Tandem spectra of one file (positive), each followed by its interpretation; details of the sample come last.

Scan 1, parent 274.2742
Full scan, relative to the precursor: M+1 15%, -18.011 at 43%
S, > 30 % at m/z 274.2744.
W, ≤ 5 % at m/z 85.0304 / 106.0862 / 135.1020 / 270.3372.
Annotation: Ion formula C16H36NO2+; adduct and structure open. RT 11.9 min. Energy setting: 25.

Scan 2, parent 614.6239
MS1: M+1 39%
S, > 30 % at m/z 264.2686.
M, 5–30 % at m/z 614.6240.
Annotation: Ion formula C42H80NO+; adduct and structure open. RT 14.1 min. Energy setting: 25.

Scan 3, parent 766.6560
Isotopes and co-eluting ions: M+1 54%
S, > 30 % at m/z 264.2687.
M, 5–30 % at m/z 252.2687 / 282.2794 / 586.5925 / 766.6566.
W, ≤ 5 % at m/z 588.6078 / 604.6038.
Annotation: Ion formula C46H88NO7+; adduct and structure open. RT 12.0 min. Energy setting: 25.

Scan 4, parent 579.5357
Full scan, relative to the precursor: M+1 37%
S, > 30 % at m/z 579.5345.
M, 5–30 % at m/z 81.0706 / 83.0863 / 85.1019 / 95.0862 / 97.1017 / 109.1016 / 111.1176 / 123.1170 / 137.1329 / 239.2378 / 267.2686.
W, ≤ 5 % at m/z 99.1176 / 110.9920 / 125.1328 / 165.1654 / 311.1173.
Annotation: C37H71O4+; most likely C37H72O5 as [M+H-H2O]+. No structure assigned. Likely class: Glycerolipids. RT 12.7 min. Energy setting: 25.
Peaks: 81.0706: C6H9+; 83.0863: C6H11+; 85.1019: C6H13+; 95.0862: C7H11+; 97.1017: C7H13+; 99.1176: C7H15+; 109.1016: C8H13+; 111.1176: C8H15+; 123.1170: C9H15+; 125.1328: C9H17+; 137.1329: C10H17+; 165.1654: C12H21+; 239.2378: C16H31O+; 267.2686: C18H35O+; 579.5345: precursor

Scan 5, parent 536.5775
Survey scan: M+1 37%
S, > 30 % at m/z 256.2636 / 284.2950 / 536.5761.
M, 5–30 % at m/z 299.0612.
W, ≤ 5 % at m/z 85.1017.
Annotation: Ion formula probably C36H74NO+. RT 13.5 min. Energy setting: 25.

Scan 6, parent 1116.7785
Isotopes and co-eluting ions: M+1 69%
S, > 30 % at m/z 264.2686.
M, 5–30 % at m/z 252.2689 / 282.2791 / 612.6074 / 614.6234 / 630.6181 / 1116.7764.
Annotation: Ion formula probably C60H110NO17+. RT 11.3 min. Energy setting: 25.

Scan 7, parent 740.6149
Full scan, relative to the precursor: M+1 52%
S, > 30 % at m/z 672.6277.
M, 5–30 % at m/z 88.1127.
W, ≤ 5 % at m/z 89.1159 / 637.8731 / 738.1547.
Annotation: Low-mass fragments fit 88.1127 C5H14N+. Tentative formulas, best first: C42H82N3O7+ 0.15. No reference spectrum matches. RT 14.1 min. Energy setting: 25.

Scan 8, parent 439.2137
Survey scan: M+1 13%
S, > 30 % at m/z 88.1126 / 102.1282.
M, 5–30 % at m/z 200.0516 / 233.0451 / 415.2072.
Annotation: Low-mass fragments fit 102.1282 C6H16N+, 88.1126 C5H14N+. No confident formula. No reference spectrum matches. RT 11.1 min. Energy setting: 25.

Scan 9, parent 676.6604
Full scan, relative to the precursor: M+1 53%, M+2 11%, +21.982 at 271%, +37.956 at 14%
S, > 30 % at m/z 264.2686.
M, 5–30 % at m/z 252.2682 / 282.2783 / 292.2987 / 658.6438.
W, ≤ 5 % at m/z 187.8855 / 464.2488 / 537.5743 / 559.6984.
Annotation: Ion formula C44H86NO3+; adduct and structure open. A better scan would help confirm this. RT 14.0 min. Energy setting: 25.

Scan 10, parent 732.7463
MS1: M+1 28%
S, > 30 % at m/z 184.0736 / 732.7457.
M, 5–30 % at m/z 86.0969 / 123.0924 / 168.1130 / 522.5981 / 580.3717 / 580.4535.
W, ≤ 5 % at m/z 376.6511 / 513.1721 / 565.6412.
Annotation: Low-mass fragments fit 123.0924 C7H11N2+, 86.0969 C5H12N+. No confident formula. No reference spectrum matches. RT 11.1 min. Energy setting: 25.

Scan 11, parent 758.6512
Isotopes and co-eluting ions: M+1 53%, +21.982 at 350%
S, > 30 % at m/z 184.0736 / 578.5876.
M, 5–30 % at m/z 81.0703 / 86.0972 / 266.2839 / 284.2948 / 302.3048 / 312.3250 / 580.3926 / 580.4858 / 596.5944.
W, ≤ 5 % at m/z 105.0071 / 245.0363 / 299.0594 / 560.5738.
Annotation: Low-mass fragments fit 86.0972 C5H12N+, 81.0703 C6H9+. No confident formula. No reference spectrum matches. RT 11.3 min. Energy setting: 25.

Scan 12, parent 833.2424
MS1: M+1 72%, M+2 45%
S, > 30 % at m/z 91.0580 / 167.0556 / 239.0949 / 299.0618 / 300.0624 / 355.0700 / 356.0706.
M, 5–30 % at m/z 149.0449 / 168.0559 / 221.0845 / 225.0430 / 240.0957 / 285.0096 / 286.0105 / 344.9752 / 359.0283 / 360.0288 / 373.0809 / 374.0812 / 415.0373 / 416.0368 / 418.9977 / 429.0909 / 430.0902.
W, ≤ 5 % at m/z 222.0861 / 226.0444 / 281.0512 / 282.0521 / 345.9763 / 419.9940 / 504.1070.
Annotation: Likely siloxane background ion. RT 12.4 min. Energy setting: 25.

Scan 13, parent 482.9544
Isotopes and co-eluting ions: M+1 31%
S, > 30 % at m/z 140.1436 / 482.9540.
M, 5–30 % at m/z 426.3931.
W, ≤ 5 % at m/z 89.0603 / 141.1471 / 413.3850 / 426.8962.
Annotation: Likely multiply charged ion. This ion alone may not settle the call. RT 13.8 min. Energy setting: 25.

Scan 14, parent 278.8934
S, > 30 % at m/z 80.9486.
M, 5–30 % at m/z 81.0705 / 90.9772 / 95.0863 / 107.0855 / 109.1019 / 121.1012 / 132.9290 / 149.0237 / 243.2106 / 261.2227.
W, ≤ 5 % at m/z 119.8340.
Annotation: No confident formula. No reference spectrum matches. The spectrum may be mixed. RT 13.7 min. Energy setting: 25.

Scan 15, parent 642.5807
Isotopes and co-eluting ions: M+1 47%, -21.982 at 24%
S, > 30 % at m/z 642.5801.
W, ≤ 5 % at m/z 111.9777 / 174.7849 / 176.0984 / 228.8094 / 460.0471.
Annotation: Likely inorganic or metal-containing ion. RT 11.9 min. Energy setting: 25.

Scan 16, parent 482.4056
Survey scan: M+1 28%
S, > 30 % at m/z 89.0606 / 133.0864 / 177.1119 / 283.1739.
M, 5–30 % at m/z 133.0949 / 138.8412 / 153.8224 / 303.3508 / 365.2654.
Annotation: C25H56NO7+; most likely C25H52O7 as [M+NH4]+. No structure assigned. Likely class: Organooxygen compounds. A better scan would help confirm this. RT 12.4 min. Energy setting: 25.
Possible structures for C25H52O7 [M+NH4]+ (probability): 0.30 CCCCCCCCCCCCCOCCOCCOCCOCCOCCOCCO; 0.04 CCCCCCCCCCCC(C)OCCOCCOCCOCCOCCOCCO (in silico); 0.03 CC(C)CCCCCCCCCCOCCOCCOCCOCCOCCOCCO; 0.63 other

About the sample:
Organism: Homo sapiens
Mass spectrometer: Thermo Q Exactive Orbitrap
Medium: DMEM with 10% fetal bovine serum
Extract: methanol-chloroform lipid extraction
Strain: RCC4
Method: positive ion mode
Material: renal cancer cells
Genotype: STBD1 knockdown (shSTBD1)
Study: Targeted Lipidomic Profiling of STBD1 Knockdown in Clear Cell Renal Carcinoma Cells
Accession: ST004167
